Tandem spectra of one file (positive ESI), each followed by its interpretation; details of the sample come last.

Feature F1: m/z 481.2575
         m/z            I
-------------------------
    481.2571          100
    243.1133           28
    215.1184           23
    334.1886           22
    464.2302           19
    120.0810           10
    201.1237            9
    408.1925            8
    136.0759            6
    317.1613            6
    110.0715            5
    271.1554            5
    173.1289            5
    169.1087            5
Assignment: Best ion formula, uncertain: C25H33N6O4+. (p = 0.76). Eluted at 166 s.
Assigned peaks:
481.2571 C25H33N6O4+ precursor
464.2302 C25H30N5O4+
408.1925 C23H26N3O4+
334.1886 C16H24N5O3+
317.1613 C16H21N4O3+
271.1554 C15H19N4O+
243.1133 C14H15N2O2+
215.1184 C13H15N2O+
201.1237 C9H17N2O3+
173.1289 C8H17N2O2+
169.1087 C7H13N4O+
110.0715 C5H8N3+

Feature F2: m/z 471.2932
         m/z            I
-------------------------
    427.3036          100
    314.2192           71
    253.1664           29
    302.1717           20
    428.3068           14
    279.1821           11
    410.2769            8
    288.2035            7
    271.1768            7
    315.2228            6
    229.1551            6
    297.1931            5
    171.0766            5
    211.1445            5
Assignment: Losses from the precursor: CO2 to 427.3036. Eluted at 168 s.

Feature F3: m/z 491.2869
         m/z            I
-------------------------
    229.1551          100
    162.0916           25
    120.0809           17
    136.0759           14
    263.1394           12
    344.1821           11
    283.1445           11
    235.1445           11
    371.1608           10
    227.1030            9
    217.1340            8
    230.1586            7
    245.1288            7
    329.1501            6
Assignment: Best ion formula, uncertain: C25H39N4O6+. (p = 0.57). Eluted at 169 s.
Assigned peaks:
344.1821 C15H26N3O6+
329.1501 C18H21N2O4+
283.1445 C17H19N2O2+
263.1394 C14H19N2O3+
245.1288 C14H17N2O2+
235.1445 C13H19N2O2+
229.1551 C11H21N2O3+
227.1030 C10H15N2O4+
217.1340 C13H17N2O+
162.0916 C10H12NO+

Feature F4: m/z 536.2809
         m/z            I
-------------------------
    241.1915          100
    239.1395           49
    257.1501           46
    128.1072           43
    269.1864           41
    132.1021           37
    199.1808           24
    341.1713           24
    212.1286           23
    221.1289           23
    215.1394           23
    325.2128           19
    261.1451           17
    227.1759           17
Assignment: Best ion formula, uncertain: C23H42N3O11+. A better scan would help confirm this. (p = 0.71). Eluted at 169 s.
Assigned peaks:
341.1713 C16H25N2O6+
325.2128 C17H29N2O4+
269.1864 C14H25N2O3+
261.1451 C11H21N2O5+
257.1501 C12H21N2O4+
241.1915 C13H25N2O2+
239.1395 C12H19N2O3+
227.1759 C12H23N2O2+
221.1289 C12H17N2O2+
215.1394 C10H19N2O3+
212.1286 C11H18NO3+
199.1808 C11H23N2O+
132.1021 C6H14NO2+
128.1072 C7H14NO+

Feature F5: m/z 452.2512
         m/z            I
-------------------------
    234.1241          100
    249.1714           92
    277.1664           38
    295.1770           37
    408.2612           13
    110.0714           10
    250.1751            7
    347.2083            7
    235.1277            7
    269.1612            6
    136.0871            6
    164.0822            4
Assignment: Best ion formula, uncertain: C21H34N5O6+. (p = 0.60). Eluted at 169 s.
Assigned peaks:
408.2612 C20H34N5O4+
347.2083 C18H27N4O3+
295.1770 C14H23N4O3+
277.1664 C14H21N4O2+
269.1612 C12H21N4O3+
249.1714 C13H21N4O+
234.1241 C12H16N3O2+
164.0822 C8H10N3O+
110.0714 C5H8N3+

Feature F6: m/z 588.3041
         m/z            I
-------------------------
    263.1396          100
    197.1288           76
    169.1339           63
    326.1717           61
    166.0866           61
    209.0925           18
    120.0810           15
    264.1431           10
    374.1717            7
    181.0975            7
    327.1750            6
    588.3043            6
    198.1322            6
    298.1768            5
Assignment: [M+H]+ of C29H41N5O8; probably CC(C)C(NC(=O)C1CCCN1)C(=O)NC(CCC(=O)O)C(=O)N1CCCC1C(=O)NC(Cc1ccccc1)C(=O)O or a near isomer. Class: Polypeptides. (p = 0.80). Eluted at 169 s.
Assigned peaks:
588.3043 C29H42N5O8+ precursor
374.1717 C19H24N3O5+
326.1717 C15H24N3O5+
298.1768 C14H24N3O4+
263.1396 C14H19N2O3+
209.0925 C10H13N2O3+
197.1288 C10H17N2O2+
181.0975 C9H13N2O2+
169.1339 C9H17N2O+
166.0866 C9H12NO2+
Structure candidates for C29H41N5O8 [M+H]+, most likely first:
CC(C)C(NC(=O)C1CCCN1)C(=O)NC(CCC(=O)O)C(=O)N1CCCC1C(=O)NC(Cc1ccccc1)C(=O)O, p=80%
other, p=20%

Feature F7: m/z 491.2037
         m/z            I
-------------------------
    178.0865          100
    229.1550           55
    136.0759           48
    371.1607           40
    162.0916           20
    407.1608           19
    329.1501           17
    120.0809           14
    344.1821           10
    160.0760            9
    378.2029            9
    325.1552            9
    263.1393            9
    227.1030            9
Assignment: C24H31N2O9+; most likely C24H30N2O9 as [M+H]+. No structure assigned. (p = 0.88). Eluted at 170 s.
Assigned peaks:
407.1608 C23H23N2O5+
371.1607 C20H23N2O5+
329.1501 C18H21N2O4+
325.1552 C19H21N2O3+
263.1393 C14H19N2O3+
229.1550 C11H21N2O3+
227.1030 C10H15N2O4+
178.0865 C10H12NO2+
162.0916 C10H12NO+
160.0760 C10H10NO+

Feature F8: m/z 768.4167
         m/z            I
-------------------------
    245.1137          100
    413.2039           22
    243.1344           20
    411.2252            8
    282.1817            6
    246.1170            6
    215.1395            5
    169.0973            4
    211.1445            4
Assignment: Best ion formula, uncertain: C35H58N7O12+. (p = 0.71). Eluted at 171 s.
Assigned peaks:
413.2039 C18H29N4O7+
411.2252 C19H31N4O6+
282.1817 C14H24N3O3+
245.1137 C10H17N2O5+
243.1344 C11H19N2O4+
215.1395 C10H19N2O3+
211.1445 C11H19N2O2+
169.0973 C8H13N2O2+

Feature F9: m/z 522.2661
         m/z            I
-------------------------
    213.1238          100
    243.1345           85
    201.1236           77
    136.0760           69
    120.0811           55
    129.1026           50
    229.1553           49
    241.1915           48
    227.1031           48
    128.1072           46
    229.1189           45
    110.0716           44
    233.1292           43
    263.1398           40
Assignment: Tentative formulas, best first: C22H40N3O11+ (100% of fragment height). By mass alone: 128.1072 C7H14NO+, 110.0716 C5H8N3+. Possible markers: 110.0716 (histidine immonium). Eluted at 173 s.

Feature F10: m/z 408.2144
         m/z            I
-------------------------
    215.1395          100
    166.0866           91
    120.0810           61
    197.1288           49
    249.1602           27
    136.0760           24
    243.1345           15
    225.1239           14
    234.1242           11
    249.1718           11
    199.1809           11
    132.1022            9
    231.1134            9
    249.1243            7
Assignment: [M+H]+ of C20H29N3O6; a weak lead is Glu-Leu-Phe, CC(C)CC(NC(=O)C(N)CCC(=O)O)C(=O)NC(Cc1ccccc1)C(=O)O or something close to it. Class: Polypeptides. (p = 0.52). Eluted at 173 s.
Assigned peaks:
249.1718 C15H23NO2+•
249.1602 C14H21N2O2+
249.1243 C13H17N2O3+
243.1345 C11H19N2O4+
234.1242 C12H16N3O2+
231.1134 C13H15N2O2+
225.1239 C11H17N2O3+
215.1395 C10H19N2O3+
199.1809 C11H23N2O+
197.1288 C10H17N2O2+
166.0866 C9H12NO2+
132.1022 C6H14NO2+
Structure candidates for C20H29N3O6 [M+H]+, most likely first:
Glu-Leu-Phe, CC(C)CC(NC(=O)C(N)CCC(=O)O)C(=O)NC(Cc1ccccc1)C(=O)O, p=27%
other, p=73%

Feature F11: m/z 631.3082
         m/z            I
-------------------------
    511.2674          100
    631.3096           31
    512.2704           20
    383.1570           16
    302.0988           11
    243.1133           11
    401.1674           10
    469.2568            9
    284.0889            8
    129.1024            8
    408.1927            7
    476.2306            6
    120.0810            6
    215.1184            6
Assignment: Best ion formula, uncertain: C30H43N6O9+. (p = 0.67). Eluted at 174 s.
Assigned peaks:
631.3096 C30H43N6O9+ precursor
469.2568 C24H33N6O4+
408.1927 C23H26N3O4+
401.1674 C16H25N4O8+
383.1570 C16H23N4O7+
302.0988 C11H16N3O7+
284.0889 C11H14N3O6+
243.1133 C14H15N2O2+
215.1184 C13H15N2O+

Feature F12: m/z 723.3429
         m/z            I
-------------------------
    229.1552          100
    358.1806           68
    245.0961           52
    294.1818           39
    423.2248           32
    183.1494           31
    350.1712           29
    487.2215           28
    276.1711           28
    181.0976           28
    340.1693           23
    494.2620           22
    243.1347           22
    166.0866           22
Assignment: C33H51N6O10S+; most likely C33H50N6O10S as [M+H]+. No structure assigned. (p = 0.76). Eluted at 174 s.
Assigned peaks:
487.2215 C21H35N4O7S+
423.2248 C20H31N4O6+
350.1712 C17H24N3O5+
294.1818 C15H24N3O3+
276.1711 C15H22N3O2+
229.1552 C11H21N2O3+
183.1494 C10H19N2O+
181.0976 C9H13N2O2+
166.0866 C9H12NO2+

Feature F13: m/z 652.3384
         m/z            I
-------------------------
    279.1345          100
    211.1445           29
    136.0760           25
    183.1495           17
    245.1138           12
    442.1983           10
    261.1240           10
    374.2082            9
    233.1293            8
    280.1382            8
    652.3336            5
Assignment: Tentative formulas, best first: C39H46N3O6+ (90% of fragment height). Eluted at 177 s.

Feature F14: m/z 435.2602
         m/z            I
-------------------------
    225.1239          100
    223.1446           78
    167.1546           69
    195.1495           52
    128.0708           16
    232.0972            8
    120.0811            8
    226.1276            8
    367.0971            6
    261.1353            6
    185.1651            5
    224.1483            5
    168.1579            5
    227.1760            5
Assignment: C22H35N4O5+; most likely C22H34N4O5 as [M+H]+. No structure assigned. (p = 0.81). Eluted at 178 s.
Assigned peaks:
261.1353 C13H17N4O2+
232.0972 C13H14NO3+
227.1760 C12H23N2O2+
225.1239 C11H17N2O3+
223.1446 C12H19N2O2+
195.1495 C11H19N2O+
185.1651 C10H21N2O+
167.1546 C10H19N2+
128.0708 C6H10NO2+

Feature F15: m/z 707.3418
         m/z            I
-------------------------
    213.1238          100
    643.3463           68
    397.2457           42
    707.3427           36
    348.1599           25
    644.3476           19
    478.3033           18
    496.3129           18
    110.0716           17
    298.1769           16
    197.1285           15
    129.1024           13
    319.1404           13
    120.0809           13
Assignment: By mass alone: 110.0716 C5H8N3+. Possible markers: 110.0716 (histidine immonium). Eluted at 181 s.

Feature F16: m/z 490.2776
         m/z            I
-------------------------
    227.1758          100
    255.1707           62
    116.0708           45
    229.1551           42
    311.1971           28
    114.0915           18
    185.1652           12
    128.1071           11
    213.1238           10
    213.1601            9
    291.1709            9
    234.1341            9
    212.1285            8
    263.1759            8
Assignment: By mass alone: 128.1071 C7H14NO+, 116.0708 C5H10NO2+, 114.0915 C6H12NO+. Eluted at 182 s.

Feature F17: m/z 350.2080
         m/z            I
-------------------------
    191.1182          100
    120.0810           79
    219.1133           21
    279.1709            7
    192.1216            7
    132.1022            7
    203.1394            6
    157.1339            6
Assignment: [M+H]+ of C18H27N3O4; a weak lead is Ala-Phe-Ile, CCC(C)C(NC(=O)C(Cc1ccccc1)NC(=O)C(C)N)C(=O)O or something close to it. (p = 0.51). Eluted at 183 s.
Assigned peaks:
279.1709 C15H23N2O3+
219.1133 C12H15N2O2+
203.1394 C9H19N2O3+
191.1182 C11H15N2O+
157.1339 C8H17N2O+
132.1022 C6H14NO2+
Structure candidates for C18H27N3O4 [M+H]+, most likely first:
Ala-Phe-Leu, CC(C)CC(NC(=O)C(Cc1ccccc1)NC(=O)C(C)N)C(=O)O, p=16%
Ala-Phe-Ile, CCC(C)C(NC(=O)C(Cc1ccccc1)NC(=O)C(C)N)C(=O)O, p=12%
other, p=72%

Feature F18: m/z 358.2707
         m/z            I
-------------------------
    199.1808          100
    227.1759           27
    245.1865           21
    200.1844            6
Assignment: C18H36N3O4+; most likely C18H35N3O4 as [M+H]+. No structure assigned. (p = 0.99). Eluted at 183 s.
Assigned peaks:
245.1865 C12H25N2O3+
227.1759 C12H23N2O2+
199.1808 C11H23N2O+
Structure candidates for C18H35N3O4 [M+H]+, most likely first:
Leu-leu-leu, CC(C)CC(N)C(=O)NC(CC(C)C)C(=O)NC(CC(C)C)C(=O)O, p=17%
Ile-Ile-Ile, CCC(C)C(N)C(=O)NC(C(=O)NC(C(=O)O)C(C)CC)C(C)CC, p=3%
other, p=80%

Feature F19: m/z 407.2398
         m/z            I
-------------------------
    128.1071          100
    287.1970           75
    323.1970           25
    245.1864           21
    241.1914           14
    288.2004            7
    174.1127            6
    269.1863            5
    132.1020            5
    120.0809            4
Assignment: C18H35N2O8+; most likely C18H34N2O8 as [M+H]+. No structure assigned. (p = 0.88). Eluted at 184 s.
Assigned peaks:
323.1970 C17H27N2O4+
287.1970 C14H27N2O4+
269.1863 C14H25N2O3+
245.1864 C12H25N2O3+
241.1914 C13H25N2O2+
174.1127 C8H16NO3+
132.1020 C6H14NO2+
128.1071 C7H14NO+

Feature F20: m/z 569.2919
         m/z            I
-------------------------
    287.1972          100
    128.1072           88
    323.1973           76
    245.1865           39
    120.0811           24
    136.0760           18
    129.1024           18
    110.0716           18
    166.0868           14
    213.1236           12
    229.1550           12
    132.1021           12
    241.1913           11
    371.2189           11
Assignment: Best ion formula, uncertain: C25H41N6O9+. This spectrum alone may not be enough to confirm it. (p = 0.62). Eluted at 186 s.
Assigned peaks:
323.1973 C17H27N2O4+
245.1865 C12H25N2O3+
241.1913 C13H25N2O2+
229.1550 C11H21N2O3+
213.1236 C10H17N2O3+
166.0868 C9H12NO2+
132.1021 C6H14NO2+
128.1072 C7H14NO+
110.0716 C5H8N3+
Structure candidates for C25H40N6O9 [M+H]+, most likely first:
CCC(C)C(NC(=O)C(CCC(=O)O)NC(=O)C1CCCN1C(=O)C1CCCN1)C(=O)NC(CC(N)=O)C(=O)O, p=10%
other, p=90%

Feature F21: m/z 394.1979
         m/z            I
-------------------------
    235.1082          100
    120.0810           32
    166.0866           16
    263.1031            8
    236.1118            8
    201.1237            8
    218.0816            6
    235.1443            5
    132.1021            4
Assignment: C19H28N3O6+; most likely C19H27N3O6 as [M+H]+. No structure assigned. (p = 1.00). Eluted at 187 s.
Assigned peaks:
263.1031 C13H15N2O4+
235.1443 C13H19N2O2+
235.1082 C12H15N2O3+
218.0816 C12H12NO3+
201.1237 C9H17N2O3+
166.0866 C9H12NO2+
132.1021 C6H14NO2+
Structure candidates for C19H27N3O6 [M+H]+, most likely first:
Asp-Phe-Leu, CC(C)CC(NC(=O)C(Cc1ccccc1)NC(=O)C(N)CC(=O)O)C(=O)O, p=11%
Asp-Phe-Ile, CCC(C)C(NC(=O)C(Cc1ccccc1)NC(=O)C(N)CC(=O)O)C(=O)O, p=8%
other, p=81%

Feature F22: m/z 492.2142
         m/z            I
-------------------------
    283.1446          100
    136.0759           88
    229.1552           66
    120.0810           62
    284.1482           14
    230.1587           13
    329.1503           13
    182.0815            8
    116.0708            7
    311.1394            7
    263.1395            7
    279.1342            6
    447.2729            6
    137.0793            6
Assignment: [M+H]+ of C27H29N3O6; a weak lead is Tyr-Phe-Tyr, NC(Cc1ccc(O)cc1)C(=O)NC(Cc1ccccc1)C(=O)NC(Cc1ccc(O)cc1)C(=O)O or something close to it. (p = 0.52). Eluted at 189 s.
Assigned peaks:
329.1503 C18H21N2O4+
311.1394 C18H19N2O3+
283.1446 C17H19N2O2+
279.1342 C14H19N2O4+
263.1395 C14H19N2O3+
229.1552 C11H21N2O3+
182.0815 C9H12NO3+
116.0708 C5H10NO2+
Structure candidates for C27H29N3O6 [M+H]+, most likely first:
Tyr-Phe-Tyr, NC(Cc1ccc(O)cc1)C(=O)NC(Cc1ccccc1)C(=O)NC(Cc1ccc(O)cc1)C(=O)O, p=27%
Phe-Tyr-Tyr, NC(Cc1ccccc1)C(=O)NC(Cc1ccc(O)cc1)C(=O)NC(Cc1ccc(O)cc1)C(=O)O, p=9%
other, p=64%

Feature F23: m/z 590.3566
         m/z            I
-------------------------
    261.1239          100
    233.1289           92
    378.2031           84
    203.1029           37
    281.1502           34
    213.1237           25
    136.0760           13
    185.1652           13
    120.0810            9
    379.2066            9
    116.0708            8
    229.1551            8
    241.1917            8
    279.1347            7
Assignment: C30H48N5O7+; most likely C30H47N5O7 as [M+H]+. No structure assigned. Class: Polypeptides. (p = 0.88). Eluted at 189 s.
Assigned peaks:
378.2031 C19H28N3O5+
281.1502 C14H21N2O4+
279.1347 C14H19N2O4+
261.1239 C14H17N2O3+
241.1917 C13H25N2O2+
233.1289 C13H17N2O2+
229.1551 C11H21N2O3+
213.1237 C10H17N2O3+
203.1029 C8H15N2O4+
185.1652 C10H21N2O+
116.0708 C5H10NO2+

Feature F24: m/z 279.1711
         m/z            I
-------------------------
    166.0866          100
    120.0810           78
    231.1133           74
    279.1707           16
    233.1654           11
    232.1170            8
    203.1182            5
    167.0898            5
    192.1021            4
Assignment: [M+H]+ of C15H22N2O3; a weak lead is H-Leu-Phe-OH, CC(C)CC(N)C(=O)NC(Cc1ccccc1)C(=O)O or something close to it. Class: Carboxylic acids and derivatives. (p = 0.60). Eluted at 192 s.
Assigned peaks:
279.1707 C15H23N2O3+ precursor
233.1654 C14H21N2O+
231.1133 C13H15N2O2+
203.1182 C12H15N2O+
192.1021 C11H14NO2+
166.0866 C9H12NO2+

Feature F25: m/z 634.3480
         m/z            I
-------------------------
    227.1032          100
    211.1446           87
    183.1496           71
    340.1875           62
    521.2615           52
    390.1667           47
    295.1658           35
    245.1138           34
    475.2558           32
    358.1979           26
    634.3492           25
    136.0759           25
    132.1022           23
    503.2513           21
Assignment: [M+H]+ of C31H47N5O9; a weak lead is CCC(C)C(NC(=O)C(Cc1ccc(O)cc1)NC(=O)C(CC(C)C)NC(=O)C1CCCN1C(=O)C(N)CCC(=O)O)C(=O)O or something close to it. Class: Polypeptides. (p = 0.51). Eluted at 194 s.
Assigned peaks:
634.3492 C31H48N5O9+ precursor
521.2615 C25H37N4O8+
503.2513 C25H35N4O7+
475.2558 C24H35N4O6+
390.1667 C19H24N3O6+
358.1979 C16H28N3O6+
340.1875 C16H26N3O5+
295.1658 C15H23N2O4+
245.1138 C10H17N2O5+
227.1032 C10H15N2O4+
211.1446 C11H19N2O2+
183.1496 C10H19N2O+
132.1022 C6H14NO2+

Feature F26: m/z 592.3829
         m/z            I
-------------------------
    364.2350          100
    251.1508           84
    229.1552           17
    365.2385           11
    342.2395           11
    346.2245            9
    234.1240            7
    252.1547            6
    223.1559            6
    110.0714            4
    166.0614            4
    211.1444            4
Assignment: [M+H]+ of C29H49N7O6; a weak lead is CCC(C)C(NC(=O)C1CCCN1C(=O)C(Cc1cnc[nH]1)NC(=O)C(CC(C)C)NC(=O)C(N)CC(C)C)C(=O)O or something close to it. Class: Polypeptides. (p = 0.52). Eluted at 195 s.
Assigned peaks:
364.2350 C18H30N5O3+
346.2245 C18H28N5O2+
251.1508 C12H19N4O2+
234.1240 C12H16N3O2+
229.1552 C11H21N2O3+
223.1559 C11H19N4O+
211.1444 C11H19N2O2+
166.0614 C7H8N3O2+
110.0714 C5H8N3+

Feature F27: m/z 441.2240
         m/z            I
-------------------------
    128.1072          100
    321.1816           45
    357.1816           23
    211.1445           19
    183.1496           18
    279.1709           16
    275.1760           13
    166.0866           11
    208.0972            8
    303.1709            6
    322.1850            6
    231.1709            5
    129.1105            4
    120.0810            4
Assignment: C21H33N2O8+; most likely C21H32N2O8 as [M+H]+. No structure assigned. Class: Carboxylic acids and derivatives. (p = 0.85). Eluted at 196 s.
Assigned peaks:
357.1816 C20H25N2O4+
321.1816 C17H25N2O4+
303.1709 C17H23N2O3+
279.1709 C15H23N2O3+
275.1760 C16H23N2O2+
231.1709 C11H23N2O3+
211.1445 C11H19N2O2+
208.0972 C11H14NO3+
183.1496 C10H19N2O+
166.0866 C9H12NO2+
128.1072 C7H14NO+
Structure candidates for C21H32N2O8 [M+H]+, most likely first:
CC(C)CC(NC1OC(CO)C(O)C(O)C1O)C(=O)NC(Cc1ccccc1)C(=O)O (in silico), p=11%
other, p=89%

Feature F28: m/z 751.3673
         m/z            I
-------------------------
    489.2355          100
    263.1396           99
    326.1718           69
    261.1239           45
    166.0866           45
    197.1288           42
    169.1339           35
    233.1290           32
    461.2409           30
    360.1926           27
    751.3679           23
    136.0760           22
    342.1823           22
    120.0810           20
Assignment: [M+H]+ of C38H50N6O10; probably CC(C)C(NC(=O)C1CCCN1C(=O)C(N)Cc1ccc(O)cc1)C(=O)NC(CCC(=O)O)C(=O)N1CCCC1C(=O)NC(Cc1ccccc1)C(=O)O or a near isomer. Class: Carboxylic acids and derivatives. (p = 0.78). Eluted at 196 s.
Assigned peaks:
751.3679 C38H51N6O10+ precursor
489.2355 C24H33N4O7+
461.2409 C23H33N4O6+
360.1926 C19H26N3O4+
342.1823 C19H24N3O3+
326.1718 C15H24N3O5+
263.1396 C14H19N2O3+
261.1239 C14H17N2O3+
233.1290 C13H17N2O2+
197.1288 C10H17N2O2+
169.1339 C9H17N2O+
166.0866 C9H12NO2+
Structure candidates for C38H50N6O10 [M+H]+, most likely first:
CC(C)C(NC(=O)C1CCCN1C(=O)C(N)Cc1ccc(O)cc1)C(=O)NC(CCC(=O)O)C(=O)N1CCCC1C(=O)NC(Cc1ccccc1)C(=O)O, p=78%
other, p=22%

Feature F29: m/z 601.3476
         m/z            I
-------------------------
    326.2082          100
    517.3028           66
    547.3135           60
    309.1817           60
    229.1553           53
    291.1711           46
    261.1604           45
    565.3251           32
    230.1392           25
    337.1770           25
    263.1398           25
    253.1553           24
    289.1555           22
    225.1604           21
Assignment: Best ion formula, uncertain: C28H49N4O10+. A better scan would help confirm this. (p = 0.68). Eluted at 197 s.
Assigned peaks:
565.3251 C28H45N4O8+
547.3135 C28H43N4O7+
337.1770 C17H25N2O5+
326.2082 C16H28N3O4+
309.1817 C16H25N2O4+
291.1711 C16H23N2O3+
289.1555 C16H21N2O3+
263.1398 C14H19N2O3+
261.1604 C15H21N2O2+
253.1553 C13H21N2O3+
230.1392 C11H20NO4+
229.1553 C11H21N2O3+
225.1604 C12H21N2O2+

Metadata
Sample origin: Mycobacterium sp. OK887
MS platform: Q Exactive
Study design: Bacterial isolates from Populus trees were each grown in R2A medium, and their culture supernatants were profiled by LC-MS/MS. The study surveys the metabolite output of 153 isolates, with culture medium blanks as controls.
Medium: R2A
Strain: Mycobacterium sp. OK887
Extract: methanol-water (1:1)
Method: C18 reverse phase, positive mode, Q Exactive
Material: culture supernatant
Dataset: Populus trees 153 microbial isolates
MassIVE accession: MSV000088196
